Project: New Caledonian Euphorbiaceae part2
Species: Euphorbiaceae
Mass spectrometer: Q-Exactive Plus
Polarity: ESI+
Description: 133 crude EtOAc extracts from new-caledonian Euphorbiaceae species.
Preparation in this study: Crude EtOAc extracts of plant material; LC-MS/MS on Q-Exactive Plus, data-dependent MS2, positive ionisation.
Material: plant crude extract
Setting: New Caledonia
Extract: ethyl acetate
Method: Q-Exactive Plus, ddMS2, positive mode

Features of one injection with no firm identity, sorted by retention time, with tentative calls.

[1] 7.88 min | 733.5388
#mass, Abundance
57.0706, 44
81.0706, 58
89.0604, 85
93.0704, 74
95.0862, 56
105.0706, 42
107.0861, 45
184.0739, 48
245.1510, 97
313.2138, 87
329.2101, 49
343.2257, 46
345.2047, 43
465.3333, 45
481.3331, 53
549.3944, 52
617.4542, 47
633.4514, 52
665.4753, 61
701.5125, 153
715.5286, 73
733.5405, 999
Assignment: Small ions: 107.0861 C8H11+, 105.0706 C8H9+, 95.0862 C7H11+, 93.0704 C7H9+, 89.0604 C4H9O2+, 81.0706 C6H9+. No formula scored well. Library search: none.

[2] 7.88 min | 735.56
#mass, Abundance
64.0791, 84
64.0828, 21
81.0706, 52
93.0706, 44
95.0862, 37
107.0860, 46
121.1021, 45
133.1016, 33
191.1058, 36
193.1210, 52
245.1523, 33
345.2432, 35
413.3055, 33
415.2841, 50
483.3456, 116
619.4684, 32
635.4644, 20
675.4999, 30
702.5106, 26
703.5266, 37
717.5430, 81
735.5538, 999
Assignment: Small ions: 133.1016 C10H13+, 107.0860 C8H11+, 95.0862 C7H11+. No formula scored well. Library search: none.

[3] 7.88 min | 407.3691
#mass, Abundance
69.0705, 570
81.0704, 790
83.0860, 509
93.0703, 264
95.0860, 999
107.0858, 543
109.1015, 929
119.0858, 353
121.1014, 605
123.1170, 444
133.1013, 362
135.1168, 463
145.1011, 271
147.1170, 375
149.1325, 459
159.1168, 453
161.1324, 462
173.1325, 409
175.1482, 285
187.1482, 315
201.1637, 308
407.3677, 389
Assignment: Small ions: 173.1325 C13H17+, 161.1324 C12H17+, 159.1168 C12H15+, 149.1325 C11H17+, 147.1170 C11H15+, 145.1011 C11H13+, 135.1168 C10H15+, 133.1013 C10H13+, 123.1170 C9H15+, 119.0858 C9H11+, 109.1015 C8H13+, 107.0858 C8H11+, 95.0860 C7H11+, 93.0703 C7H9+, 83.0860 C6H11+, 81.0704 C6H9+, 69.0705 C5H9+. No formula scored well. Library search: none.

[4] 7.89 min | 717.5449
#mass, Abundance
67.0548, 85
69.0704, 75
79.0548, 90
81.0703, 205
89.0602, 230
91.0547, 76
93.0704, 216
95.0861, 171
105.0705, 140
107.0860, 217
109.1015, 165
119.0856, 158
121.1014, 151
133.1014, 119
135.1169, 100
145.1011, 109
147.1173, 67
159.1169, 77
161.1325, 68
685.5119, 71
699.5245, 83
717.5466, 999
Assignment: Small ions: 161.1325 C12H17+, 159.1169 C12H15+, 147.1173 C11H15+, 145.1011 C11H13+, 135.1169 C10H15+, 133.1014 C10H13+, 119.0856 C9H11+, 109.1015 C8H13+, 107.0860 C8H11+, 105.0705 C8H9+, 95.0861 C7H11+, 93.0704 C7H9+, 91.0547 C7H7+, 89.0602 C4H9O2+, 81.0703 C6H9+, 79.0548 C6H7+, 69.0704 C5H9+, 67.0548 C5H7+. No formula scored well. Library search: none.

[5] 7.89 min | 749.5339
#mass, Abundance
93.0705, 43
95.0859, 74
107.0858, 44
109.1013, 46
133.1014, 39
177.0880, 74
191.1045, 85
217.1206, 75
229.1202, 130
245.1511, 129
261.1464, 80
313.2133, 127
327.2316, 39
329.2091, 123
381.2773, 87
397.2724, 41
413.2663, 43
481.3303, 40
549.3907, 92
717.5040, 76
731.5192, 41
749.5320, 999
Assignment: Small ions: 133.1014 C10H13+, 109.1013 C8H13+, 107.0858 C8H11+, 95.0859 C7H11+, 93.0705 C7H9+. No formula scored well. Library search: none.

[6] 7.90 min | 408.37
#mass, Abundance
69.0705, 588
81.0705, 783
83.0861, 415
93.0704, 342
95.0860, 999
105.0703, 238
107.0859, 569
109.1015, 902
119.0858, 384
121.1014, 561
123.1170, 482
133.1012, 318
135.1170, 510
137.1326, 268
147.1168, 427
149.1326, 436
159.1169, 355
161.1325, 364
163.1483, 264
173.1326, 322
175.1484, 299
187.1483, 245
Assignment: Composition C30H47+; not identified further. What was isolated is the M+1 isotope of that ion.

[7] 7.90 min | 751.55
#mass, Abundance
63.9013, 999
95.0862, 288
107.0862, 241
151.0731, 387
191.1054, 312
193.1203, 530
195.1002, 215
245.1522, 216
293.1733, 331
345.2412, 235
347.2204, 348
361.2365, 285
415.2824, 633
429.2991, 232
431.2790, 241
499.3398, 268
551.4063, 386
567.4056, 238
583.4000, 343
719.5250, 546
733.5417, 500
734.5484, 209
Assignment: Small ions: 107.0862 C8H11+, 95.0862 C7H11+. No formula scored well. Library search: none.

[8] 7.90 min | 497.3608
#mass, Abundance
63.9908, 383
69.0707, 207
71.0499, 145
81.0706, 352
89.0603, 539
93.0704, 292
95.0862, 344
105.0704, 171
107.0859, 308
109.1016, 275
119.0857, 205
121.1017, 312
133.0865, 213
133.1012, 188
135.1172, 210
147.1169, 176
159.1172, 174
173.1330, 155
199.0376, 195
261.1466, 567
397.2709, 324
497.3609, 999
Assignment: Small ions: 173.1330 C13H17+, 159.1172 C12H15+, 147.1169 C11H15+, 135.1172 C10H15+, 133.1012 C10H13+, 133.0865 C6H13O3+, 119.0857 C9H11+, 109.1016 C8H13+, 107.0859 C8H11+, 105.0704 C8H9+, 95.0862 C7H11+, 93.0704 C7H9+, 89.0603 C4H9O2+, 81.0706 C6H9+. No formula scored well. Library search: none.

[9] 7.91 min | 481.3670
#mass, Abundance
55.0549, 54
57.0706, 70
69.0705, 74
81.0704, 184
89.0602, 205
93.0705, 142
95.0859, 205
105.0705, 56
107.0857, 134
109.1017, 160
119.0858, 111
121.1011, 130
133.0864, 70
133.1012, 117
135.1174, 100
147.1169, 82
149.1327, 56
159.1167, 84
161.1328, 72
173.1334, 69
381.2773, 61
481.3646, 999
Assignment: Small ions: 173.1334 C13H17+, 161.1328 C12H17+, 159.1167 C12H15+, 149.1327 C11H17+, 147.1169 C11H15+, 135.1174 C10H15+, 133.1012 C10H13+, 133.0864 C6H13O3+, 119.0858 C9H11+, 109.1017 C8H13+, 107.0857 C8H11+, 105.0705 C8H9+, 95.0859 C7H11+, 93.0705 C7H9+, 89.0602 C4H9O2+, 81.0704 C6H9+, 69.0705 C5H9+, 55.0549 C4H7+. No formula scored well. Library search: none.

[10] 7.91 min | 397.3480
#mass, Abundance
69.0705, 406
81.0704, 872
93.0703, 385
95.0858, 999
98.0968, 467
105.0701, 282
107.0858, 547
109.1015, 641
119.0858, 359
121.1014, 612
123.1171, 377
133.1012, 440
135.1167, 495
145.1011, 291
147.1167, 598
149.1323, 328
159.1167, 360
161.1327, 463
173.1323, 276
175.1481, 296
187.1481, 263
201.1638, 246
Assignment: Small ions: 173.1323 C13H17+, 161.1327 C12H17+, 159.1167 C12H15+, 149.1323 C11H17+, 147.1167 C11H15+, 145.1011 C11H13+, 135.1167 C10H15+, 133.1012 C10H13+, 123.1171 C9H15+, 119.0858 C9H11+, 109.1015 C8H13+, 107.0858 C8H11+, 105.0701 C8H9+, 98.0968 C6H12N+, 95.0858 C7H11+, 93.0703 C7H9+, 81.0704 C6H9+, 69.0705 C5H9+. No formula scored well. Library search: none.

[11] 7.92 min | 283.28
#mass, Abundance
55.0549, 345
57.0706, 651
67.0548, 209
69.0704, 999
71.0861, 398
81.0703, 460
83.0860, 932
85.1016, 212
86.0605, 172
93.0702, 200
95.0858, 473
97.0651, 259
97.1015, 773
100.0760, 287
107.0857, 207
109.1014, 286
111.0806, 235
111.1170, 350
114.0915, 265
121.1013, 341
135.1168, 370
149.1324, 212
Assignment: Small ions: 83.0860 C6H11+, 81.0703 C6H9+, 71.0861 C5H11+, 69.0704 C5H9+, 67.0548 C5H7+, 57.0706 C4H9+. No formula scored well. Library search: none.

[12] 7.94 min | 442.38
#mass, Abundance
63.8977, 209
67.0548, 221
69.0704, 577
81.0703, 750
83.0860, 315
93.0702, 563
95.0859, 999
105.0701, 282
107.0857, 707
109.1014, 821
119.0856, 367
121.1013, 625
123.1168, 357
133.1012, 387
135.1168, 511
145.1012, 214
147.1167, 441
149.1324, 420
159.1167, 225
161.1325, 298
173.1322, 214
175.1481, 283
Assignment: Small ions: 161.1325 C12H17+, 159.1167 C12H15+, 149.1324 C11H17+, 147.1167 C11H15+, 145.1012 C11H13+, 135.1168 C10H15+, 133.1012 C10H13+, 123.1168 C9H15+, 119.0856 C9H11+, 109.1014 C8H13+, 107.0857 C8H11+, 105.0701 C8H9+, 95.0859 C7H11+, 93.0702 C7H9+, 83.0860 C6H11+, 81.0703 C6H9+, 69.0704 C5H9+, 67.0548 C5H7+. No formula scored well. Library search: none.

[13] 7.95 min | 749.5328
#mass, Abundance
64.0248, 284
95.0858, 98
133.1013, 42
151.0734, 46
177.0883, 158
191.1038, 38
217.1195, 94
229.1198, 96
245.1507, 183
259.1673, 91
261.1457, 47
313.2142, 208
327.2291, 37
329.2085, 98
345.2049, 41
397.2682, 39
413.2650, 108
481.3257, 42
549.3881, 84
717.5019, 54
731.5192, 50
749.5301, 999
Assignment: Small ions: 133.1013 C10H13+, 95.0858 C7H11+. No formula scored well. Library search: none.

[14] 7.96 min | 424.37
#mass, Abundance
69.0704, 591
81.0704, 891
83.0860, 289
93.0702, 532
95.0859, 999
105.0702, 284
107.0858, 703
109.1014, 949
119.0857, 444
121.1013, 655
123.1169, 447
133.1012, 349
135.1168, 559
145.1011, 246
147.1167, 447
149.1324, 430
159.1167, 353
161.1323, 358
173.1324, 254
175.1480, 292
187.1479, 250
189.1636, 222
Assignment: Small ions: 173.1324 C13H17+, 161.1323 C12H17+, 159.1167 C12H15+, 149.1324 C11H17+, 147.1167 C11H15+, 145.1011 C11H13+, 135.1168 C10H15+, 133.1012 C10H13+, 123.1169 C9H15+, 119.0857 C9H11+, 109.1014 C8H13+, 107.0858 C8H11+, 105.0702 C8H9+, 95.0859 C7H11+, 93.0702 C7H9+, 83.0860 C6H11+, 81.0704 C6H9+, 69.0704 C5H9+. No formula scored well. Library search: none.

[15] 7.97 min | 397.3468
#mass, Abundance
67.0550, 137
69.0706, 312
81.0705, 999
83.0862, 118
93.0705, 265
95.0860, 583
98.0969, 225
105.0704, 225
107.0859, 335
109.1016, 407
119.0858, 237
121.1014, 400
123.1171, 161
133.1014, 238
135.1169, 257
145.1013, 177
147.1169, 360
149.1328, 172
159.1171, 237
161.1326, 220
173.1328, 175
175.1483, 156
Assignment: Small ions: 173.1328 C13H17+, 161.1326 C12H17+, 159.1171 C12H15+, 149.1328 C11H17+, 147.1169 C11H15+, 145.1013 C11H13+, 135.1169 C10H15+, 133.1014 C10H13+, 123.1171 C9H15+, 119.0858 C9H11+, 109.1016 C8H13+, 107.0859 C8H11+, 105.0704 C8H9+, 98.0969 C6H12N+, 95.0860 C7H11+, 93.0705 C7H9+, 83.0862 C6H11+, 81.0705 C6H9+. No formula scored well. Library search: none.

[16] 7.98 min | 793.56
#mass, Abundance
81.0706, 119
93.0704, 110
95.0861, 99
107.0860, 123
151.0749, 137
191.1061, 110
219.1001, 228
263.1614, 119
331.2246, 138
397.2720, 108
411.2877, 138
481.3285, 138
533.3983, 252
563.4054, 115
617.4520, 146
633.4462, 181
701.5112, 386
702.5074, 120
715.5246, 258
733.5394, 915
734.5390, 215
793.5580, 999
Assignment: Small ions: 107.0860 C8H11+, 95.0861 C7H11+, 93.0704 C7H9+. No formula scored well. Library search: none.

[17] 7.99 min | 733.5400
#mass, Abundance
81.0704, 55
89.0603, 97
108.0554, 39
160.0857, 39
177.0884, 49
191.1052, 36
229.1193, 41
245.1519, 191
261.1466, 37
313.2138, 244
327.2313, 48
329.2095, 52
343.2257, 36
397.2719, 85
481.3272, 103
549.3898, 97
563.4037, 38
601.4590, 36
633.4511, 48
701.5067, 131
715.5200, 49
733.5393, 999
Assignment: Small ions: 108.0554 C5H6N3+, 89.0603 C4H9O2+, 81.0704 C6H9+. No formula scored well. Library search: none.

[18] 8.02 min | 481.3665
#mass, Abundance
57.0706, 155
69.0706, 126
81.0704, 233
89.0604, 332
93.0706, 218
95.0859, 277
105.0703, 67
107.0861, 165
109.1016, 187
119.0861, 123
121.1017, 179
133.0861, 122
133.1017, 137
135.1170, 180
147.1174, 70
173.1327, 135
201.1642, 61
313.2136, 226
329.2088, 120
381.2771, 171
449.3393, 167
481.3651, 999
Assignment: Small ions: 173.1327 C13H17+, 147.1174 C11H15+, 135.1170 C10H15+, 133.1017 C10H13+, 133.0861 C6H13O3+, 119.0861 C9H11+, 109.1016 C8H13+, 107.0861 C8H11+, 105.0703 C8H9+, 95.0859 C7H11+, 93.0706 C7H9+, 89.0604 C4H9O2+, 81.0704 C6H9+, 69.0706 C5H9+. No formula scored well. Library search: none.

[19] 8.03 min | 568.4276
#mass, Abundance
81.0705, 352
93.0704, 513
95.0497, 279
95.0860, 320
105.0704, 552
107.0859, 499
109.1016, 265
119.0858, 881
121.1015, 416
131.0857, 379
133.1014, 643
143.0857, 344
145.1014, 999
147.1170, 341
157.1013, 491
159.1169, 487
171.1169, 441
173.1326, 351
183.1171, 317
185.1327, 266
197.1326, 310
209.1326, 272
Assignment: Small ions: 173.1326 C13H17+, 171.1169 C13H15+, 159.1169 C12H15+, 157.1013 C12H13+, 147.1170 C11H15+, 145.1014 C11H13+, 143.0857 C11H11+, 133.1014 C10H13+, 131.0857 C10H11+, 119.0858 C9H11+, 109.1016 C8H13+, 107.0859 C8H11+, 105.0704 C8H9+, 95.0860 C7H11+, 95.0497 C6H7O+, 93.0704 C7H9+, 81.0705 C6H9+. No formula scored well. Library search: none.

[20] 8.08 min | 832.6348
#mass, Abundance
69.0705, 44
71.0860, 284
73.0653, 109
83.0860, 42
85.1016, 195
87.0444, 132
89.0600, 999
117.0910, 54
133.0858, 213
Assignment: Small ions: 133.0858 C6H13O3+, 117.0910 C6H13O2+, 89.0600 C4H9O2+, 87.0444 C4H7O2+, 85.1016 C6H13+, 73.0653 C4H9O+, 71.0860 C5H11+. No formula scored well. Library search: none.

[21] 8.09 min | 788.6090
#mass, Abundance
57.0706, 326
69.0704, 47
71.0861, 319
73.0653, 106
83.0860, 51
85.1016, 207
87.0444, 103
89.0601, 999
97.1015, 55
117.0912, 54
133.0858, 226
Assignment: Small ions: 133.0858 C6H13O3+, 117.0912 C6H13O2+, 97.1015 C7H13+, 89.0601 C4H9O2+, 87.0444 C4H7O2+, 85.1016 C6H13+, 83.0860 C6H11+, 73.0653 C4H9O+, 71.0861 C5H11+, 57.0706 C4H9+. No formula scored well. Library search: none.

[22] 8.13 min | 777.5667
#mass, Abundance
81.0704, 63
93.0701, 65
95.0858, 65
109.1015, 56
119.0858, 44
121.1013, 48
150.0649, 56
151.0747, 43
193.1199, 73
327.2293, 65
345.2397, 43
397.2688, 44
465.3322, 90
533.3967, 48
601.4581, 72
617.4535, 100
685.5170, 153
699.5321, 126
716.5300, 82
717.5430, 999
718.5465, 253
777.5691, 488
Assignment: Small ions: 109.1015 C8H13+, 95.0858 C7H11+, 93.0701 C7H9+, 81.0704 C6H9+. No formula scored well. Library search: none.
